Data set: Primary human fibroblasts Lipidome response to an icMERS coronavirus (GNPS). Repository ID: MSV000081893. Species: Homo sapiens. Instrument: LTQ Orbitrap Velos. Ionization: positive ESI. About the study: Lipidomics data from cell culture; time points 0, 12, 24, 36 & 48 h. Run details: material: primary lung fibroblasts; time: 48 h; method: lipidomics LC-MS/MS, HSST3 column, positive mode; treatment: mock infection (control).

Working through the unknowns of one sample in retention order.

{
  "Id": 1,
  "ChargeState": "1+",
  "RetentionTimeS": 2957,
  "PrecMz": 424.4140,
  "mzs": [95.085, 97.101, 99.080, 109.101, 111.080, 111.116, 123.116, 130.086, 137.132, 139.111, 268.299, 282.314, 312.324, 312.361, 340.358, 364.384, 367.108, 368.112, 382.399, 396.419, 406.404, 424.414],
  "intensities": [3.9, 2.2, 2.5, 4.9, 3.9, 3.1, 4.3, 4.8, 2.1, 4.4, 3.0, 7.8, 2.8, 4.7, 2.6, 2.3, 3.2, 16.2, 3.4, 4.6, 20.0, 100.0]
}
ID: Tentative composition C27H54NO2+. Another ion of the same compound would help confirm this.
Assigned peaks: 424.414: precursor | 406.404: C27H52NO+ (H2O lost) | 396.419: C26H54NO+ (CO lost) | 340.358: C22H46NO+ (C5H8O lost) | 312.361: C21H46N+ | 312.324: C20H42NO+ | 282.314: C19H40N+ | 268.299: C18H38N+ | 139.111: C9H15O+ | 137.132: C10H17+ | 123.116: C9H15+ | 111.116: C8H15+ | 111.080: C7H11O+ | 109.101: C8H13+ | 99.080: C6H11O+ | 97.101: C7H13+ | 95.085: C7H11+

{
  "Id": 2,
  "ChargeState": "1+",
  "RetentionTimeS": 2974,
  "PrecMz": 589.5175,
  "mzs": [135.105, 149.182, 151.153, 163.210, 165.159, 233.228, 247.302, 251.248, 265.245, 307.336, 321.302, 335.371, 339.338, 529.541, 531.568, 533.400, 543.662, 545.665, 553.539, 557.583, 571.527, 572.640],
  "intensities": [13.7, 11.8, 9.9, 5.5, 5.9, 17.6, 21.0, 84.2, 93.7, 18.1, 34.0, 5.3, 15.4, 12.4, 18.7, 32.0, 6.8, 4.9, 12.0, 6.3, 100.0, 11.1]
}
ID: Composition C38H69O4+; not identified further. A better scan would help confirm this.

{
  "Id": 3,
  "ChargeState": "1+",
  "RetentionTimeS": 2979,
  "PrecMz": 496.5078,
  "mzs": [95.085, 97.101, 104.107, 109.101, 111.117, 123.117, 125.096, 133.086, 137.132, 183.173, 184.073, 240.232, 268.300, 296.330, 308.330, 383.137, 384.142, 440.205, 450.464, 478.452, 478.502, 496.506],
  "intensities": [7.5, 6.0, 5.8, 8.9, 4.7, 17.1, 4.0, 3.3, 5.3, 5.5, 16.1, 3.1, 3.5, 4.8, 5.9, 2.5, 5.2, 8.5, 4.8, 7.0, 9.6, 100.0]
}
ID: Precursor loses C2H6O to 450.464. By mass alone: 137.132 C10H17+, 123.117 C9H15+, 111.117 C8H15+, 109.101 C8H13+, 104.107 C5H14NO+, 97.101 C7H13+, 95.085 C7H11+. Possible markers: 104.107 (choline).

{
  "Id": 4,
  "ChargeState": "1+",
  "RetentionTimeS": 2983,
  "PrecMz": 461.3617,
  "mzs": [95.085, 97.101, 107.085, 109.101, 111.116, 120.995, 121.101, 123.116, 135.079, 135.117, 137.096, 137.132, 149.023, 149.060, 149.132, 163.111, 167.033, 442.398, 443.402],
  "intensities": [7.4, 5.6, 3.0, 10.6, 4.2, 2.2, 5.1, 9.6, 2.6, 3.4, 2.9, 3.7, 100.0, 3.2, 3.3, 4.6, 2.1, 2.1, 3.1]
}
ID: C29H49O4+; most likely C29H48O4 as [M+H]+. No structure assigned. Class: Benzene and substituted derivatives.
Structure candidates for C29H48O4 [M+H]+, most likely first: 1-O-decyl 2-O-undecyl benzene-1,2-dicarboxylate, CCCCCCCCCCCOC(=O)c1ccccc1C(=O)OCCCCCCCCCC (0.19) | 2-henicosoxycarbonylbenzoic acid, CCCCCCCCCCCCCCCCCCCCCOC(=O)c1ccccc1C(=O)O (0.07) | 1-O-decyl 2-O-(9-methyldecyl) benzene-1,2-dicarboxylate, CCCCCCCCCCOC(=O)c1ccccc1C(=O)OCCCCCCCCC(C)C (0.03) | not listed (0.71)
Assigned peaks: 163.111: C11H15O+ | 149.023: C8H5O3+ | 123.116: C9H15+ | 121.101: C9H13+ | 111.116: C8H15+ | 109.101: C8H13+ | 97.101: C7H13+ | 95.085: C7H11+

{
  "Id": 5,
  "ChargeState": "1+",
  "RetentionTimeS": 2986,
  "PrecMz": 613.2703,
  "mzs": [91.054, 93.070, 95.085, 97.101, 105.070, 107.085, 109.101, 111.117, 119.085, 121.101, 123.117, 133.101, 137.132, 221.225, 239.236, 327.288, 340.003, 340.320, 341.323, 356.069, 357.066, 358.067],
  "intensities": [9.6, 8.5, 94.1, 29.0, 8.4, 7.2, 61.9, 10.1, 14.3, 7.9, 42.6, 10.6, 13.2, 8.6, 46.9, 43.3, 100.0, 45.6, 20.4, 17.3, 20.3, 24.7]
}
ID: By mass alone: 137.132 C10H17+, 133.101 C10H13+, 123.117 C9H15+, 121.101 C9H13+, 119.085 C9H11+, 111.117 C8H15+, 109.101 C8H13+, 107.085 C8H11+, 105.070 C8H9+, 97.101 C7H13+, 95.085 C7H11+, 93.070 C7H9+, 91.054 C7H7+.

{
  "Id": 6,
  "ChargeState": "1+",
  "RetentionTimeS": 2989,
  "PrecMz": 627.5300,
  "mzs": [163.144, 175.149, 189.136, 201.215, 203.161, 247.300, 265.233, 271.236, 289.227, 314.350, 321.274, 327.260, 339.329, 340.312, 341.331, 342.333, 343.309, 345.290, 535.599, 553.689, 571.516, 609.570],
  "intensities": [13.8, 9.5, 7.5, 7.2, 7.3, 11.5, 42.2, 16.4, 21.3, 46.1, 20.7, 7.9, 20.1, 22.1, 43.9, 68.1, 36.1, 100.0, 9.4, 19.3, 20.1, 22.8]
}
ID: Composition C41H71O4+; not identified further. A better scan would help confirm this. Much of the strong signal is not assigned to this ion.

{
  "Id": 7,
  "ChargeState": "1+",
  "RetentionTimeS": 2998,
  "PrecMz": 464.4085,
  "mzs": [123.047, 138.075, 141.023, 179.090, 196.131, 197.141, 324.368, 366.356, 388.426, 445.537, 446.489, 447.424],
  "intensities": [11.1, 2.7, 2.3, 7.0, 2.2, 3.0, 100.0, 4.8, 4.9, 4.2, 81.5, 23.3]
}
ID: Composition C29H54NO3+; not identified further. A better scan would help confirm this. Much of the strong signal is not assigned to this ion.

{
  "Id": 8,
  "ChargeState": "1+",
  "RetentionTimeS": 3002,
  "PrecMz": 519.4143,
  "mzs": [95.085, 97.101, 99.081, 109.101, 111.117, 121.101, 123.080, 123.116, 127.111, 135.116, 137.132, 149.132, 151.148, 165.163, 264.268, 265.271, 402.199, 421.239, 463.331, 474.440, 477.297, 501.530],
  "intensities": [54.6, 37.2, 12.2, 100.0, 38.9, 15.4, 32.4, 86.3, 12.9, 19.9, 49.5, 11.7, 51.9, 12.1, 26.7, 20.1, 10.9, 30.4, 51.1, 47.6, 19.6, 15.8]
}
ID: By mass alone: 165.163 C12H21+, 151.148 C11H19+, 149.132 C11H17+, 137.132 C10H17+, 135.116 C10H15+, 123.116 C9H15+, 121.101 C9H13+, 111.117 C8H15+, 109.101 C8H13+, 97.101 C7H13+, 95.085 C7H11+. Candidate ion formulas, none certain: C31H55N2O4+ (72% of fragment height).

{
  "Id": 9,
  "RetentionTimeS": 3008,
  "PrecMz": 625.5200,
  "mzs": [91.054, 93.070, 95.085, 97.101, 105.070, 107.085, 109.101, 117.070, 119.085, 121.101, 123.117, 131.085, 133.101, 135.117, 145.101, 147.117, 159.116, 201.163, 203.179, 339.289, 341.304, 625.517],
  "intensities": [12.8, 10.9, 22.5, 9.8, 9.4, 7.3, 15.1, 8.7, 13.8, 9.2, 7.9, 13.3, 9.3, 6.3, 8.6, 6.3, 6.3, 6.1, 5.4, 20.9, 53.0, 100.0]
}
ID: Tentative composition C41H69O4+.
Assigned peaks: 625.517: precursor | 341.304: C21H41O3+ | 339.289: C21H39O3+ | 203.179: C15H23+ | 201.163: C15H21+ | 159.116: C12H15+ | 147.117: C11H15+ | 145.101: C11H13+ | 135.117: C10H15+ | 133.101: C10H13+ | 131.085: C10H11+ | 123.117: C9H15+ | 121.101: C9H13+ | 119.085: C9H11+ | 117.070: C9H9+ | 109.101: C8H13+ | 107.085: C8H11+ | 105.070: C8H9+ | 97.101: C7H13+ | 95.085: C7H11+ | 93.070: C7H9+ | 91.054: C7H7+

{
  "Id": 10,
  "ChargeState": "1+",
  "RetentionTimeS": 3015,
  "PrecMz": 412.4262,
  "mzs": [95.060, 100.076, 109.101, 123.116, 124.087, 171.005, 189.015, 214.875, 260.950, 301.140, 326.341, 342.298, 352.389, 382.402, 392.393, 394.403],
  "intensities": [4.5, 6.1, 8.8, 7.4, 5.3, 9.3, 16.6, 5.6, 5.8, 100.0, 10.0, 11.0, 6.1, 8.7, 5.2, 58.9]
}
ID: By mass alone: 123.116 C9H15+, 109.101 C8H13+.

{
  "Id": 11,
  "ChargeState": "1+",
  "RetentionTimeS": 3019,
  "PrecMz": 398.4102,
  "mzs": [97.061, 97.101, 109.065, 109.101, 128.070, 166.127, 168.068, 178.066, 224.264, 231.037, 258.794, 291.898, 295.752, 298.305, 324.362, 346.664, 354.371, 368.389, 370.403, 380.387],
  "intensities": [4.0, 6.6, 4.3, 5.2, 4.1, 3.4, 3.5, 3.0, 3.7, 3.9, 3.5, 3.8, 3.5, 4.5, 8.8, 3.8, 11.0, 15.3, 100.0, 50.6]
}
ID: By mass alone: 109.101 C8H13+, 97.101 C7H13+.

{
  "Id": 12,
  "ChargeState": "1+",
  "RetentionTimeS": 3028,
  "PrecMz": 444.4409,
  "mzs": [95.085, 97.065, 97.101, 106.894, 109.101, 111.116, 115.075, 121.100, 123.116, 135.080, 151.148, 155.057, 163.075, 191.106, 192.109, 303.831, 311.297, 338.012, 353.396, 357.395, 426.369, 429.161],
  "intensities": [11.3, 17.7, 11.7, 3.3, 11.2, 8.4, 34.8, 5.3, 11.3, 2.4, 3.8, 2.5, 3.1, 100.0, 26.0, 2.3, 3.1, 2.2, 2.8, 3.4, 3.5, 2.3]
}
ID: Tentative composition C27H58NO3+. A better scan would help confirm this.

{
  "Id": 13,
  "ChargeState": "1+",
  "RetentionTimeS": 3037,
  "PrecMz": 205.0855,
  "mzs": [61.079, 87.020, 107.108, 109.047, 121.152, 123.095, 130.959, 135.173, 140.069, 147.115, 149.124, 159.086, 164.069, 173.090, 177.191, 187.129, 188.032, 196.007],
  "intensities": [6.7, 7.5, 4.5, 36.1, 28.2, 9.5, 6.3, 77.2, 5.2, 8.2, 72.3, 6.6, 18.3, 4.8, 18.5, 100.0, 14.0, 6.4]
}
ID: Tentative composition C12H13O3+. A better scan would help confirm this. Much of the strong signal is not assigned to this ion.

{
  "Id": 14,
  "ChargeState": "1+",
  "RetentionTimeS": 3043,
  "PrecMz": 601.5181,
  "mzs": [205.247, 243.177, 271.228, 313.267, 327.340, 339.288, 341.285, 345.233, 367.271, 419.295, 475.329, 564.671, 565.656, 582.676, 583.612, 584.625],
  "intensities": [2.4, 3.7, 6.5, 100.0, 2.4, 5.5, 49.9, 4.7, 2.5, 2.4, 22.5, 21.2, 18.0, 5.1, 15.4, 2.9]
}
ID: Tentative composition C39H69O4+. Much of the strong signal is not assigned to this ion.

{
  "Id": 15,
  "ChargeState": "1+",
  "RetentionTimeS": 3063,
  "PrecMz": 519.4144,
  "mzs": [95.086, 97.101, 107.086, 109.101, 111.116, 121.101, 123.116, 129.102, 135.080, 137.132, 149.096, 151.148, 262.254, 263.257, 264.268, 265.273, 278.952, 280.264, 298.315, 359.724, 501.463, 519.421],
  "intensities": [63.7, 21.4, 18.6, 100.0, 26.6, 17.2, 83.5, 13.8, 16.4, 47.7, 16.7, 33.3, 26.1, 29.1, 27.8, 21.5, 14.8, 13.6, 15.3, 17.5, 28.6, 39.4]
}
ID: By mass alone: 151.148 C11H19+, 137.132 C10H17+, 123.116 C9H15+, 121.101 C9H13+, 111.116 C8H15+, 109.101 C8H13+, 107.086 C8H11+, 97.101 C7H13+, 95.086 C7H11+. Candidate ion formulas, none certain: C31H55N2O4+ (75% of fragment height).

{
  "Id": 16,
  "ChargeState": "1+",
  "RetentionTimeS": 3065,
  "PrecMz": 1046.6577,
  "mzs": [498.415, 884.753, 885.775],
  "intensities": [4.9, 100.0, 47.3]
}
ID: Tentative composition C52H97NNaO18+. A better scan would help confirm this.

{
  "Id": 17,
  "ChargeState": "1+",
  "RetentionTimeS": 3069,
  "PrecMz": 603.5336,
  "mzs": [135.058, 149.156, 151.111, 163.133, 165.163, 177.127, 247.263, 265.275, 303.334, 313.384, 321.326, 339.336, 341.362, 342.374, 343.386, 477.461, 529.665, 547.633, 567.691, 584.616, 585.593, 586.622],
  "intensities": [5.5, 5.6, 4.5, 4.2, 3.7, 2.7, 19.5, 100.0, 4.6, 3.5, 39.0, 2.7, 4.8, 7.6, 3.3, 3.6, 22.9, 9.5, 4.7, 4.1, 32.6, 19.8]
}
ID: Composition C39H71O4+; not identified further. A better scan would help confirm this.

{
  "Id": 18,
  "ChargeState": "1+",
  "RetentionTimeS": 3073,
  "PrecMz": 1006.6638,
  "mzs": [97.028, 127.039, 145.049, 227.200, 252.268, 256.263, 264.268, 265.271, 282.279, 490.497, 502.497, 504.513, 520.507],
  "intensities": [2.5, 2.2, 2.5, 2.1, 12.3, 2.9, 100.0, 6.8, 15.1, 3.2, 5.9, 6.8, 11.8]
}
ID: Tentatively iGb3Cer d18:1/16:0, CCCCCCCCCCCCCC=CC(O)C(COC1OC(CO)C(OC2OC(CO)C(O)C(OC3OC(CO)C(O)C(O)C3O)C2O)C(O)C1O)NC(=O)CCCCCCCCCCCCCCC or a related isomer (C52H97NO18, [M+H-H2O]+). Class: Sphingolipids.
Structure candidates for C52H97NO18 [M+H-H2O]+, most likely first: CCCCCCCCCCCCCC=CC(O)C(COC1OC(CO)C(OC2OC(CO)C(OC3OC(CO)C(O)C(O)C3O)C(O)C2O)C(O)C1O)NC(=O)CCCCCCCCCCCCCCC (0.24) | iGb3Cer d18:1/16:0, CCCCCCCCCCCCCC=CC(O)C(COC1OC(CO)C(OC2OC(CO)C(O)C(OC3OC(CO)C(O)C(O)C3O)C2O)C(O)C1O)NC(=O)CCCCCCCCCCCCCCC (0.06) | CCCCCCCCCCCCCC=CC(O)C(COC1OC(COC2OC(COC3OC(CO)C(O)C(O)C3O)C(O)C(O)C2O)C(O)C(O)C1O)NC(=O)CCCCCCCCCCCCCCC (0.04) | not listed (0.66)
Assigned peaks: 504.513: C34H66NO+ | 502.497: C34H64NO+ | 282.279: C18H36NO+ | 264.268: C18H34N+ | 252.268: C17H34N+

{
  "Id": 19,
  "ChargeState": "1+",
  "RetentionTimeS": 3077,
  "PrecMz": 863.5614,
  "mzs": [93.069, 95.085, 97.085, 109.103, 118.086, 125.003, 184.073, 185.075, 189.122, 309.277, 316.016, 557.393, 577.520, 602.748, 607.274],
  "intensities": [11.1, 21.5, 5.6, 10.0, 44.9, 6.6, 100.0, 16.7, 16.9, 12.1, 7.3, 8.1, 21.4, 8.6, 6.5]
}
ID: By mass alone: 118.086 C5H12NO2+, 95.085 C7H11+.

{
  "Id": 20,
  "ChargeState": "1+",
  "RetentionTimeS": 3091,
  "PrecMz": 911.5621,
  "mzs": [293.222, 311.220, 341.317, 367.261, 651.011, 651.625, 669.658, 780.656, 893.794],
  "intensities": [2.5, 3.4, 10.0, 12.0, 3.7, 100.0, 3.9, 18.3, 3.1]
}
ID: Composition C49H84O13P+; not identified further. A better scan would help confirm this. Much of the strong signal is not assigned to this ion.

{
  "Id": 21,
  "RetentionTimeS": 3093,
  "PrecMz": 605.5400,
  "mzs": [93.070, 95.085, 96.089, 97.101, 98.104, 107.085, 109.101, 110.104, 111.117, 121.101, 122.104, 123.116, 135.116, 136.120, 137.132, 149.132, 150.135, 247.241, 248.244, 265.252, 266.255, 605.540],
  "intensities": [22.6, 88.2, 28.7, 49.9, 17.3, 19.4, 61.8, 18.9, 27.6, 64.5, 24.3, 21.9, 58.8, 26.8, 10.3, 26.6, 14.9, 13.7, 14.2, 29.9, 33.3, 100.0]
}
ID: Tentative composition C39H71O4+.

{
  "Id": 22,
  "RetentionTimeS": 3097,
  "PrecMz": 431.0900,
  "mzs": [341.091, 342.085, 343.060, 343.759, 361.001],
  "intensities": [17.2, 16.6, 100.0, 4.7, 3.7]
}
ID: Candidate ion formulas, none certain: C26H16NaO5+ (71% of fragment height).
